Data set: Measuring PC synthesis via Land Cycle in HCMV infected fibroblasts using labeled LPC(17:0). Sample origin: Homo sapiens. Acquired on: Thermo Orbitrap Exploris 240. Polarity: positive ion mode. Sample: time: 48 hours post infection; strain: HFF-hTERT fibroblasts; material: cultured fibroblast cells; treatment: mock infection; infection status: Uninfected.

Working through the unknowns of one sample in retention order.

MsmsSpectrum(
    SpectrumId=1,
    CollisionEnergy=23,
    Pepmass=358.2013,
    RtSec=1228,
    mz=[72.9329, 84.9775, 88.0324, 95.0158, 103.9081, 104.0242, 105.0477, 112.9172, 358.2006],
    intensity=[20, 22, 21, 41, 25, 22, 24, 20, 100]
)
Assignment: Ion formula probably C21H28NO4+. A better scan would help confirm this.

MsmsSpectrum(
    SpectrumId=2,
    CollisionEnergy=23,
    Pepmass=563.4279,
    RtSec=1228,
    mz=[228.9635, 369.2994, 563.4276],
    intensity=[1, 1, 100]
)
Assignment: Ion formula probably C32H60NaO6+.
Annotated peaks: 369.2994 = C22H41O4+; 563.4276 = C32H60NaO6+ precursor

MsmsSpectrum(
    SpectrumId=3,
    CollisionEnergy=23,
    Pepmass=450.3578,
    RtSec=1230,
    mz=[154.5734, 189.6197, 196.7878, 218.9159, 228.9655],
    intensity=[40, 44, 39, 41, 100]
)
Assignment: Ion formula probably C27H48NO4+. Much of the strong signal is not assigned to this ion.

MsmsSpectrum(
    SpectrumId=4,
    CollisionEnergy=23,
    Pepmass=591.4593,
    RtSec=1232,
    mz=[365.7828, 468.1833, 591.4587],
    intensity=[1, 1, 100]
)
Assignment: Ion formula probably C34H64NaO6+. A better scan would help confirm this.

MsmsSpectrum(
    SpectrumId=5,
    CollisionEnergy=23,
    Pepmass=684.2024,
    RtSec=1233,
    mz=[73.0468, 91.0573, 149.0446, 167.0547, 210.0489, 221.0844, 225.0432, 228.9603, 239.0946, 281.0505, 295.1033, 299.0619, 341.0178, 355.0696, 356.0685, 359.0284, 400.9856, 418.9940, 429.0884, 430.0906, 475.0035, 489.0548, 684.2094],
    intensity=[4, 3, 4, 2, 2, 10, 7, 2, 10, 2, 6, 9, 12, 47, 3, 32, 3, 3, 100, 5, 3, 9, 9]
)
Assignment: Likely siloxane background ion. (p = 0.95)

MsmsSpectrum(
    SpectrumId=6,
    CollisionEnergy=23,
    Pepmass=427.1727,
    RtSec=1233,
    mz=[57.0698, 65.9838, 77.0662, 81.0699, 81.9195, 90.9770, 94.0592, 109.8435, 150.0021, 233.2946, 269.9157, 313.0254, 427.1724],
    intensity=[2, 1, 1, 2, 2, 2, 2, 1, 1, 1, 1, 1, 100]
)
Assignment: Ion formula probably C22H28NaO7+. This ion alone may not settle the call.

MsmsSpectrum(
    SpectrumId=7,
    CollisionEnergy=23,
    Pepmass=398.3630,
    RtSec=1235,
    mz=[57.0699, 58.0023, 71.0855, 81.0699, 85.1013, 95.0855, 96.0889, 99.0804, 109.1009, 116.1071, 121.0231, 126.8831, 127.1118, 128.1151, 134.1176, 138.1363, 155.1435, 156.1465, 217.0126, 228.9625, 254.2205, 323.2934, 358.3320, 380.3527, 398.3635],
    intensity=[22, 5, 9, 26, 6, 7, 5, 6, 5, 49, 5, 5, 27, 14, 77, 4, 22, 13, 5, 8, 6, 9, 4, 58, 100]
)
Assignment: Tentatively the lipid FA 18:1 amide of diisopropanolamine (C24H47NO3, [M+H]+). (p = 0.56) The spectrum may be mixed.
Annotated peaks: 57.0699 = C4H9+; 71.0855 = C5H11+; 81.0699 = C6H9+; 85.1013 = C6H13+; 95.0855 = C7H11+; 99.0804 = C6H11O+; 109.1009 = C8H13+; 116.1071 = C6H14NO+; 127.1118 = C8H15O+; 134.1176 = C6H16NO2+; 155.1435 = C10H19O+; 323.2934 = C21H39O2+; 358.3320 = C21H44NO3+; 380.3527 = C24H46NO2+; 398.3635 = C24H48NO3+ precursor

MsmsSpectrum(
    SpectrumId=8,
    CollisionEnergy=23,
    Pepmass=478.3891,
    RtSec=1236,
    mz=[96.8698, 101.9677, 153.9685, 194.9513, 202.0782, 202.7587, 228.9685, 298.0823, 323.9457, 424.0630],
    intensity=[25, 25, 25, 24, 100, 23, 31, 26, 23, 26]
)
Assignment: Ion formula probably C29H52NO4+. Much of the strong signal is not assigned to this ion. The spectrum may be mixed.

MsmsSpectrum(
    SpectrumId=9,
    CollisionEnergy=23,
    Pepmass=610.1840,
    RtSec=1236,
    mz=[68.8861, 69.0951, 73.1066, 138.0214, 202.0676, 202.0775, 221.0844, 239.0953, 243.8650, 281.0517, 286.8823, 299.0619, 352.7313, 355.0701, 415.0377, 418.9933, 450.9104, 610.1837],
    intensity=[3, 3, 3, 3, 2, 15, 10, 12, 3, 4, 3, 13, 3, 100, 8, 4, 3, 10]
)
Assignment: Likely siloxane background ion. (p = 0.95)

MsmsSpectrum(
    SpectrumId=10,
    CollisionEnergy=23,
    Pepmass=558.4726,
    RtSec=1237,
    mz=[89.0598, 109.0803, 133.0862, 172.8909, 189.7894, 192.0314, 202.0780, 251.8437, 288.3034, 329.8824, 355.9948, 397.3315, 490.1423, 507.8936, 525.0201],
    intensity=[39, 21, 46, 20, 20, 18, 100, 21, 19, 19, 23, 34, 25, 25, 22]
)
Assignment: Composition C32H64NO6+; not identified further. A better scan would help confirm this. Much of the strong signal is not assigned to this ion.

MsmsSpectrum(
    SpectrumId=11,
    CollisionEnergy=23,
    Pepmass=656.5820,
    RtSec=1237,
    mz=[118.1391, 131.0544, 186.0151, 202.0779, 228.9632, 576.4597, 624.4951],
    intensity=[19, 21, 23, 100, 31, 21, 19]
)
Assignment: Ion formula probably C39H78NO6+.

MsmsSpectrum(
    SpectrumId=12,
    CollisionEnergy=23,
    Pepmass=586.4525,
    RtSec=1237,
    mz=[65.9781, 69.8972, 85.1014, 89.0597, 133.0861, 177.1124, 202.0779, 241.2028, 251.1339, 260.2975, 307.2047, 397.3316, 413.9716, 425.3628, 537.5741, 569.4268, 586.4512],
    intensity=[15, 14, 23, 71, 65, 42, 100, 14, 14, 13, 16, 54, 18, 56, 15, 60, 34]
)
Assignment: Likely formula C29H60O10 ([M+NH4]+, ion C29H64NO10+). A better scan would help confirm this. (p = 0.75) The spectrum may be mixed.
Annotated peaks: 85.1014 = C6H13+; 89.0597 = C4H9O2+; 133.0861 = C6H13O3+; 177.1124 = C8H17O4+; 307.2047 = C22H27O+; 425.3628 = C26H49O4+; 569.4268 = C29H61O10+; 586.4512 = C29H64NO10+ precursor
Candidates for C29H60O10 [M+NH4]+, with the chance of each: CCCCCCCCCCCOCCOCCOCCOCCOCCOCCOCCOCCOCCO 35%; other 65%

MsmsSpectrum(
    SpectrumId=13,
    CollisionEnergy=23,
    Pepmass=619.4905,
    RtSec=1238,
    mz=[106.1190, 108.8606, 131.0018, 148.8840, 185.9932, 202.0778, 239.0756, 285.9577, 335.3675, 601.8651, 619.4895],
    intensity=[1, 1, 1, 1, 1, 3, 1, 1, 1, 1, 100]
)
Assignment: Ion formula probably C36H68NaO6+. A better scan would help confirm this.

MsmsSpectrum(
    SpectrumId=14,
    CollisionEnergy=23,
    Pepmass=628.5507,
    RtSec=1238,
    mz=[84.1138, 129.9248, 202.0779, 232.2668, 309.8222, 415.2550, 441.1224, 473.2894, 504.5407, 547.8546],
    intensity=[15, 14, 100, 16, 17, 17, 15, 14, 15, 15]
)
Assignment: Ion formula probably C37H74NO6+. A better scan would help confirm this. Much of the strong signal is not assigned to this ion.

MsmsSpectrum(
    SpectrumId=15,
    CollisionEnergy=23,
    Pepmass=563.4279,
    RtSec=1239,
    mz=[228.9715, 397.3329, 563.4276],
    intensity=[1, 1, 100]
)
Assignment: Ion formula probably C32H60NaO6+.

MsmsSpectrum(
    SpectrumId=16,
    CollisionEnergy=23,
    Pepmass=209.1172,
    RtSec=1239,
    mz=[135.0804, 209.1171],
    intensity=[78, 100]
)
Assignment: Likely formula C12H16O3 ([M+H]+, ion C12H17O3+). (p = 0.78).
Annotated peaks: 135.0804 = C9H11O+; 209.1171 = C12H17O3+ precursor

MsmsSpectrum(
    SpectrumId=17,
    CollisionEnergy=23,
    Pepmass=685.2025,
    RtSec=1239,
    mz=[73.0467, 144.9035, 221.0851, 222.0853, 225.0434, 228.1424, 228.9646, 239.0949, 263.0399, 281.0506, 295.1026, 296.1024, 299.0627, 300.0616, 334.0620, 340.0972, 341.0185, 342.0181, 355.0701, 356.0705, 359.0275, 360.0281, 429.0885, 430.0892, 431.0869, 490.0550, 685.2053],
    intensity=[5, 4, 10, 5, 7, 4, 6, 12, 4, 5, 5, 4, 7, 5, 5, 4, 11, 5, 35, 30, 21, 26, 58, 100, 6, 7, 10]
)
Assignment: Likely siloxane background ion. (p = 0.95) The spectrum may be mixed.

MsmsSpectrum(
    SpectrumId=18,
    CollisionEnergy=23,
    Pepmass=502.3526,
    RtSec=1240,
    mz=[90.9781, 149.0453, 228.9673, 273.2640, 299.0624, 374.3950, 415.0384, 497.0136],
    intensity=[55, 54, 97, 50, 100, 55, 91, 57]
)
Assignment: Likely siloxane background ion. A better scan would help confirm this. (p = 0.93)

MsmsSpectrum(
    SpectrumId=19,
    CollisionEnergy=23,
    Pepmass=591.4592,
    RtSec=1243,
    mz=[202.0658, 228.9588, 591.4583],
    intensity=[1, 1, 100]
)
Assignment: Composition C34H64NaO6+; not identified further. This ion alone may not settle the call.
